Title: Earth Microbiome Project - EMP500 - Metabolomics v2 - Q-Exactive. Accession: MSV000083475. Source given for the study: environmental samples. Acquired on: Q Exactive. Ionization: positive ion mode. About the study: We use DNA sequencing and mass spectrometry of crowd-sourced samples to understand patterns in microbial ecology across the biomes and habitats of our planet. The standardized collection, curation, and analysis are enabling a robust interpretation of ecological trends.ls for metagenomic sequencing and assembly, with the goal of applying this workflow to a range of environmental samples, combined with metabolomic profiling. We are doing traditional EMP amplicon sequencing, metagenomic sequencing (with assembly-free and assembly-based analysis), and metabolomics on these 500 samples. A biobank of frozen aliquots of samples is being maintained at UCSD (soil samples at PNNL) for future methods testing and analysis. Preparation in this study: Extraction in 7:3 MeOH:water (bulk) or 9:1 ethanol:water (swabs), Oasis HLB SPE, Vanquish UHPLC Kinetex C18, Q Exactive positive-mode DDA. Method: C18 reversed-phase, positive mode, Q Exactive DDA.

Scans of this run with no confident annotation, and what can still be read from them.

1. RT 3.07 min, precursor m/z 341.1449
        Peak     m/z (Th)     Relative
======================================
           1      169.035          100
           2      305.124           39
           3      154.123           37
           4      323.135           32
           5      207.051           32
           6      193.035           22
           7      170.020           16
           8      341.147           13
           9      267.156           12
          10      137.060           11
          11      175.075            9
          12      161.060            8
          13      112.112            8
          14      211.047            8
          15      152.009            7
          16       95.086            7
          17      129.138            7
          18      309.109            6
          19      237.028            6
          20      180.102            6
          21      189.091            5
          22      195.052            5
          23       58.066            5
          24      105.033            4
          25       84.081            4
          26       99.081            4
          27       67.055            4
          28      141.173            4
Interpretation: Likely formula C14H20N4O6 ([M+H]+, ion C14H21N4O6+). Likely class: Imidazopyrimidines. (p = 0.83).
Assigned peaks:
341.147 C14H21N4O6+ (precursor)
323.135 C14H19N4O5+ (H2O lost)
305.124 C14H17N4O4+ (2 H2O lost)
211.047 C7H7N4O4+ (C7H14O2 lost)
207.051 C8H7N4O3+ (C6H14O3 lost)
195.052 C7H7N4O3+ (C7H14O3 lost)
193.035 C7H5N4O3+ (C7H16O3 lost)
189.091 C12H13O2+ (C2H8N4O4 lost)
180.102 C10H14NO2+ (C4H7N3O4 lost)
175.075 C11H11O2+ (C3H10N4O4 lost)
170.020 C5H4N3O4+ (C9H17NO2 lost)
169.035 C5H5N4O3+ (C9H16O3 lost)
161.060 C10H9O2+ (C4H12N4O4 lost)
154.123 C9H16NO+ (C5H5N3O5 lost)
137.060 C8H9O2+
129.138 C7H17N2+
112.112 C7H14N+
105.033 C7H5O+
99.081 C6H11O+
95.086 C7H11+
84.081 C5H10N+
67.055 C5H7+
58.066 C3H8N+

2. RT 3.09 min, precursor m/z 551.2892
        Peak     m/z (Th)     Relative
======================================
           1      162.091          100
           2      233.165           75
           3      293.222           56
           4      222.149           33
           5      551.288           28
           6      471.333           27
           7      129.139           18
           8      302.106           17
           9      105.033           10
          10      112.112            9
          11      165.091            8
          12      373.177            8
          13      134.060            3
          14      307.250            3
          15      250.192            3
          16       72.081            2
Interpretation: Neutral losses: SO3 to 471.333. Low-mass fragments fit 165.091 C10H13O2+, 129.139 C7H17N2+, 112.112 C7H14N+. Tentative formulas, best first: C33H40N2NaO4+ 0.33. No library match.

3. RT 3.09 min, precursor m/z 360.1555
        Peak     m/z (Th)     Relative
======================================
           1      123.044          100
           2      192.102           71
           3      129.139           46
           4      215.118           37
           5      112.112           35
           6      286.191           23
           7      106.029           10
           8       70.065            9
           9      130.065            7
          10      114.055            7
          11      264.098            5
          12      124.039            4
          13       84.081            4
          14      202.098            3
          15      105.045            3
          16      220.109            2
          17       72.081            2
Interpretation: Tentative composition C18H22N3O5+. (p = 0.55).
Assigned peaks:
264.098 C12H14N3O4+ (C6H8O lost)
215.118 C13H15N2O+ (C5H7NO4 lost)
192.102 C11H14NO2+ (C7H8N2O3 lost)
130.065 C9H8N+
124.039 C6H6NO2+
123.044 C7H7O2+
114.055 C5H8NO2+
112.112 C7H14N+
106.029 C6H4NO+
70.065 C4H8N+

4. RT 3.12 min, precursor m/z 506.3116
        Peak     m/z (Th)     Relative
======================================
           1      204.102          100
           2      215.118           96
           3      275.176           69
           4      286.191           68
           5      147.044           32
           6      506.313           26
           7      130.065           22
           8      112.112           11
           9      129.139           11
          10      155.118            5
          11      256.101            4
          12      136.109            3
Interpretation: Low-mass fragments fit 155.118 C8H15N2O+, 130.065 C9H8N+, 129.139 C7H17N2+, 112.112 C7H14N+. No confident formula. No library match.

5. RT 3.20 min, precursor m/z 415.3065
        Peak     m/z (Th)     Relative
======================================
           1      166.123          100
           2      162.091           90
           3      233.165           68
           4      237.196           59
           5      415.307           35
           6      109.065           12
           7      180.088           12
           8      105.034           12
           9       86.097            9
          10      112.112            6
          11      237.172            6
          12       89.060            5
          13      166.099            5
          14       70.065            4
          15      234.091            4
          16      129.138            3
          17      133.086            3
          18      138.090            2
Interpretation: Tentative composition C24H39N4O2+. (p = 0.74).
Assigned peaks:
415.307 C24H39N4O2+ (precursor)
237.196 C14H25N2O+ (C10H14N2O lost)
233.165 C14H21N2O+ (C10H18N2O lost)
166.123 C10H16NO+
162.091 C10H12NO+
112.112 C7H14N+
109.065 C7H9O+
105.034 C7H5O+
86.097 C5H12N+
70.065 C4H8N+

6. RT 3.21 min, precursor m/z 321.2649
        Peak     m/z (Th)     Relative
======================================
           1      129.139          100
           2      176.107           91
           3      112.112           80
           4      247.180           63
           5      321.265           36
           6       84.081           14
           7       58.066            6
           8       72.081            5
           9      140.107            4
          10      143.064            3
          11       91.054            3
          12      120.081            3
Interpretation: Tentatively NCCCNCCCCNCCCNC(=O)Cc1ccccc1 (C18H32N4O, [M+H]+). Likely class: Benzene and substituted derivatives. (p = 0.70).
Assigned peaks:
321.265 C18H33N4O+ (precursor)
247.180 C15H23N2O+ (C3H10N2 lost)
176.107 C11H14NO+ (C7H19N3 lost)
129.139 C7H17N2+ (C11H16N2O lost)
112.112 C7H14N+
84.081 C5H10N+
72.081 C4H10N+
58.066 C3H8N+
Ranked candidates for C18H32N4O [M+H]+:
NCCCNCCCCNCCCNC(=O)Cc1ccccc1 70%
none of these 30%

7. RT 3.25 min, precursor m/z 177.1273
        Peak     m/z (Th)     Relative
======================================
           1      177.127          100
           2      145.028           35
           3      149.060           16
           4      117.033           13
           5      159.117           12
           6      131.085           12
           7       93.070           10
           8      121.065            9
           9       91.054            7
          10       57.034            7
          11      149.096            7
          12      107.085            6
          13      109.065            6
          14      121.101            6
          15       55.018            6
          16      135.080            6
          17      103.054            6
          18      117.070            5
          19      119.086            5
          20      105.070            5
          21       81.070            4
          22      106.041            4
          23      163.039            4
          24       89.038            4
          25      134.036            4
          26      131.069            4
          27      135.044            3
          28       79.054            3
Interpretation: Ion formula C12H17O+; adduct and structure open. (p = 1.00).
Assigned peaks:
177.127 C12H17O+ (precursor)
159.117 C12H15+ (H2O lost)
149.096 C10H13O+ (C2H4 lost)
135.080 C9H11O+ (C3H6 lost)
131.085 C10H11+ (C2H6O lost)
121.101 C9H13+ (C3H4O lost)
121.065 C8H9O+ (C4H8 lost)
119.086 C9H11+ (C3H6O lost)
117.070 C9H9+ (C3H8O lost)
109.065 C7H9O+ (C5H8 lost)
107.085 C8H11+ (C4H6O lost)
106.041 C7H6O+•
105.070 C8H9+ (C4H8O lost)
103.054 C8H7+ (C4H10O lost)
93.070 C7H9+ (C5H8O lost)
91.054 C7H7+ (C5H10O lost)
89.038 C7H5+ (C5H12O lost)
81.070 C6H9+ (C6H8O lost)
79.054 C6H7+ (C6H10O lost)
57.034 C3H5O+ (C9H12 lost)
55.018 C3H3O+ (C9H14 lost)

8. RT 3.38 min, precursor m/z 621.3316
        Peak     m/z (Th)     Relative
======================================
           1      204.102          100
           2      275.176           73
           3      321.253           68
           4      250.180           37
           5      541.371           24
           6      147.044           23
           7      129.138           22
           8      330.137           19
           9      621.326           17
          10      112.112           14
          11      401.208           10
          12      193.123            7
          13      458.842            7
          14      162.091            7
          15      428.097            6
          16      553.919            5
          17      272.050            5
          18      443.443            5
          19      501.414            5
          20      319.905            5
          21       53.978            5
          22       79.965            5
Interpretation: Low-mass fragments fit 129.138 C7H17N2+, 112.112 C7H14N+. Tentative formulas, best first: C39H45N2O5+ 0.19; C31H49N4O7S+ 0.10. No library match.

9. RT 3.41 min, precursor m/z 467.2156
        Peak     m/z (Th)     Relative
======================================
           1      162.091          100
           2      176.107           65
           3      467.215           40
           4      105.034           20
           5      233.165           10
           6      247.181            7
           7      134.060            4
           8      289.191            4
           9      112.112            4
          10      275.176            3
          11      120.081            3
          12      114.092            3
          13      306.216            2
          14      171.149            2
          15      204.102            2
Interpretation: Tentative formulas, best first: C24H32N2NaO6+ 0.12. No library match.

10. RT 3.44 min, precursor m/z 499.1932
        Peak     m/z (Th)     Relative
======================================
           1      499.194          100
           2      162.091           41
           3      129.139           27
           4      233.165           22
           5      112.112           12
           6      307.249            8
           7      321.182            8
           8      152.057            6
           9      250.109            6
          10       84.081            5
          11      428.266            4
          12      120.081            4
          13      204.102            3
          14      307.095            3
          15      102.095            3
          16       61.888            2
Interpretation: Low-mass fragments fit 129.139 C7H17N2+, 120.081 C8H10N+, 112.112 C7H14N+, 84.081 C5H10N+. Tentative formulas, best first: C23H27N6O7+ 0.22. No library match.

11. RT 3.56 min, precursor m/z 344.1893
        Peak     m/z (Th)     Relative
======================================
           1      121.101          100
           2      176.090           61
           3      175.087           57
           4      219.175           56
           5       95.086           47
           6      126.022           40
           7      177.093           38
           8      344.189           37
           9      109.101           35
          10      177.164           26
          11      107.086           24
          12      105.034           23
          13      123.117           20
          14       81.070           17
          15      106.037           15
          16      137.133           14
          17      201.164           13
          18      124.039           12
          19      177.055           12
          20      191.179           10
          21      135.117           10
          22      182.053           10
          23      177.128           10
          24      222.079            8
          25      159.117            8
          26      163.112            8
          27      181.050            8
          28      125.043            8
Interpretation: Low-mass fragments fit 163.112 C11H15O+, 159.117 C12H15+, 137.133 C10H17+, 135.117 C10H15+, 124.039 C6H6NO2+, 123.117 C9H15+, 121.101 C9H13+, 109.101 C8H13+, 107.086 C8H11+, 95.086 C7H11+, 81.070 C6H9+. No confident formula. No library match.

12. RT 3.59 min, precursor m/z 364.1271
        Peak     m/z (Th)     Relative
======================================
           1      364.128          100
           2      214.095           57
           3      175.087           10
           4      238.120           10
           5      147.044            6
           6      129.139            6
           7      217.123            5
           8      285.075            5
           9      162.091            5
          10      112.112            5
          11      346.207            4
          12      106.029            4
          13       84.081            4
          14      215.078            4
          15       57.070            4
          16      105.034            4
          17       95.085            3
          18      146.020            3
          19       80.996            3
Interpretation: Ion formula C18H19N3NaO4+; adduct and structure open. A better scan would help confirm this. (p = 0.94).
Assigned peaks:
364.128 C18H19N3NaO4+ (precursor)
238.120 C14H17NNaO+ (C4H2N2O3 lost)
217.123 C14H17O2+ (C4H2N3NaO2 lost)
214.095 C10H13N3NaO+ (C8H6O3 lost)
175.087 C10H11N2O+ (C8H8NNaO3 lost)
162.091 C10H12NO+
147.044 C9H7O2+
146.020 C3H4N3O4+
112.112 C7H14N+
106.029 C6H4NO+
105.034 C7H5O+
95.085 C7H11+
84.081 C5H10N+
80.996 C4HO2+
57.070 C4H9+

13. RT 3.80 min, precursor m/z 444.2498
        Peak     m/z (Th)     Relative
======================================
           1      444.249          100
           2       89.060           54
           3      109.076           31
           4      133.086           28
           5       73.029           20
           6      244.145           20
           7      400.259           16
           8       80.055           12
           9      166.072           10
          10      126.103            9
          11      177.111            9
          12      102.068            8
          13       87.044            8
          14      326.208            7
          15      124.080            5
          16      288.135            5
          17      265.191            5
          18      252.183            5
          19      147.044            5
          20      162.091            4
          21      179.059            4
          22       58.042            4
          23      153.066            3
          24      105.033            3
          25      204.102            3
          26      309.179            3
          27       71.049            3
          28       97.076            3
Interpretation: Neutral losses: CO2 to 400.259. Tentative formulas, best first: C24H34N3O5+ 0.79. If right, neutral C24H33N3O5, [M+H]+. If C24H34N3O5+: fragment formulas: 400.259 C23H34N3O3+, 326.208 C16H28N3O4+, 288.135 C15H18N3O3+, 265.191 C15H25N2O2+, 244.145 C14H18N3O+, 204.102 C12H14NO2+, 179.059 C12H7N2+, 166.072 C5H12NO5+, 162.091 C10H12NO+, 153.066 C7H9N2O2+, 147.044 C9H7O2+, 126.103 C6H12N3+, 109.076 C6H9N2+, 105.033 C7H5O+, 97.076 C5H9N2+, 87.044 C4H7O2+, 73.029 C3H5O2+, 71.049 C4H7O+. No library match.

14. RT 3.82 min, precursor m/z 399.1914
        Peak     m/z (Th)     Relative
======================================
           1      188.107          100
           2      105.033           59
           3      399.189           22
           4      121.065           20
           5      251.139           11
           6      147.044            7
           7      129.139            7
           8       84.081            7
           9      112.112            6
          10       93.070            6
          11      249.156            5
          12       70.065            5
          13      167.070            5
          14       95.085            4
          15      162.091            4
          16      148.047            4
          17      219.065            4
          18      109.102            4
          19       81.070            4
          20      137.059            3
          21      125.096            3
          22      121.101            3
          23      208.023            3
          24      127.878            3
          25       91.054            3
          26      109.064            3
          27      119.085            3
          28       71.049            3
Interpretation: Likely formula C22H26N2O5 ([M+H]+, ion C22H27N2O5+). (p = 0.78).
Assigned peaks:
399.189 C22H27N2O5+ (precursor)
251.139 C13H19N2O3+ (C9H8O2 lost)
188.107 C12H14NO+
167.070 C9H11O3+
162.091 C10H12NO+
147.044 C9H7O2+
129.139 C7H17N2+
121.065 C8H9O+
112.112 C7H14N+
105.033 C7H5O+
95.085 C7H11+
93.070 C7H9+
84.081 C5H10N+
70.065 C4H8N+

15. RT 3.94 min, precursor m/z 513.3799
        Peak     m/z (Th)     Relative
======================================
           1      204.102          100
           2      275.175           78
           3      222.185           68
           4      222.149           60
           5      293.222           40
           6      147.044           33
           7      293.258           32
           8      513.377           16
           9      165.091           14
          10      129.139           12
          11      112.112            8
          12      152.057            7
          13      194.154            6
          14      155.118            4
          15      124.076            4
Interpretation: Tentative composition C30H49N4O3+. (p = 0.53).
Assigned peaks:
513.377 C30H49N4O3+ (precursor)
293.258 C18H33N2O+
293.222 C17H29N2O2+
275.175 C16H23N2O2+
222.185 C14H24NO+
222.149 C13H20NO2+
204.102 C12H14NO2+
194.154 C12H20NO+
165.091 C10H13O2+
155.118 C8H15N2O+
147.044 C9H7O2+
129.139 C7H17N2+
112.112 C7H14N+

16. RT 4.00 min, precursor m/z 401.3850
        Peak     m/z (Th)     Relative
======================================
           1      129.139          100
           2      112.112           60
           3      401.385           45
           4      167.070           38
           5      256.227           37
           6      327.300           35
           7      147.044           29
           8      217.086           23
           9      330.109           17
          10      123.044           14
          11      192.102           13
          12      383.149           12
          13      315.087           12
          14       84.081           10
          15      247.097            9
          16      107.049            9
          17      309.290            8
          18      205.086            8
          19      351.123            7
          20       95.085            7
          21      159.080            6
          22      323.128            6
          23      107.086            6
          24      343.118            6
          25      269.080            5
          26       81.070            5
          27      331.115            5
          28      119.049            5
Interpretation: Likely formula C22H48N4O2 ([M+H]+, ion C22H49N4O2+). (p = 0.78).
Assigned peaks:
401.385 C22H49N4O2+ (precursor)
327.300 C19H39N2O2+ (C3H10N2 lost)
309.290 C19H37N2O+ (C3H12N2O lost)
256.227 C15H30NO2+ (C7H19N3 lost)
159.080 C11H11O+
129.139 C7H17N2+
123.044 C7H7O2+
119.049 C8H7O+
112.112 C7H14N+
107.086 C8H11+
107.049 C7H7O+
95.085 C7H11+
84.081 C5H10N+
81.070 C6H9+

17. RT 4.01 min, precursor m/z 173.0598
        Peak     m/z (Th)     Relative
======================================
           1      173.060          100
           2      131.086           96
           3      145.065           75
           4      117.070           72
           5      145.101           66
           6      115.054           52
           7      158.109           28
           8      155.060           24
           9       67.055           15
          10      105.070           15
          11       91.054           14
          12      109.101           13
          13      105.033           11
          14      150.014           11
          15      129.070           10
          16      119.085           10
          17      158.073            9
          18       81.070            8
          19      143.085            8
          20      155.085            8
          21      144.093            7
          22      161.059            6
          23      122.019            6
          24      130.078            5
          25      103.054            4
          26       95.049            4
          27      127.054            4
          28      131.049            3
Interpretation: Ion formula C11H9O2+; adduct and structure open.

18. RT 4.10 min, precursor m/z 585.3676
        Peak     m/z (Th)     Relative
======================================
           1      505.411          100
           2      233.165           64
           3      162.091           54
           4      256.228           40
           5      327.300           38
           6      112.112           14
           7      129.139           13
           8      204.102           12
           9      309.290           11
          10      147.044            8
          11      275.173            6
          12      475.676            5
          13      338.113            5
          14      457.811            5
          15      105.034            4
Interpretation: Neutral losses: SO3 to 505.411. Low-mass fragments fit 129.139 C7H17N2+, 112.112 C7H14N+. No confident formula. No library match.

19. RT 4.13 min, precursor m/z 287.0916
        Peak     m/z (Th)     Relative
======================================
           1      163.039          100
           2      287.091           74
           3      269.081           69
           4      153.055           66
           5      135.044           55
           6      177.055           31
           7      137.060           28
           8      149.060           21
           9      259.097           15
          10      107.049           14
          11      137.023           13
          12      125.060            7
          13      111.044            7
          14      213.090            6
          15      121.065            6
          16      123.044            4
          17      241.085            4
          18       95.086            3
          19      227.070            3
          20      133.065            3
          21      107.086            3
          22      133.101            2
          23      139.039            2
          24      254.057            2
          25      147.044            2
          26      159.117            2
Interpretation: Tentatively Vestitone, COc1ccc(C2COc3cc(O)ccc3C2=O)c(O)c1 or a related isomer (C16H14O5, [M+H]+). (p = 0.51).
Assigned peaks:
287.091 C16H15O5+ (precursor)
269.081 C16H13O4+ (H2O lost)
259.097 C15H15O4+ (CO lost)
213.090 C14H13O2+ (C2H2O3 lost)
177.055 C10H9O3+ (C6H6O2 lost)
163.039 C9H7O3+ (C7H8O2 lost)
153.055 C8H9O3+ (C8H6O2 lost)
149.060 C9H9O2+ (C7H6O3 lost)
137.060 C8H9O2+ (C8H6O3 lost)
137.023 C7H5O3+ (C9H10O2 lost)
135.044 C8H7O2+ (C8H8O3 lost)
125.060 C7H9O2+ (C9H6O3 lost)
123.044 C7H7O2+ (C9H8O3 lost)
121.065 C8H9O+ (C8H6O4 lost)
111.044 C6H7O2+ (C10H8O3 lost)
107.049 C7H7O+ (C9H8O4 lost)
Ranked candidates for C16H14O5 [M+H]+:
Vestitone, COc1ccc(C2COc3cc(O)ccc3C2=O)c(O)c1 41%
6alpha-Hydroxymedicarpin, COc1ccc2c(c1)OC1c3ccc(O)cc3OCC21O 6%
none of these 53%
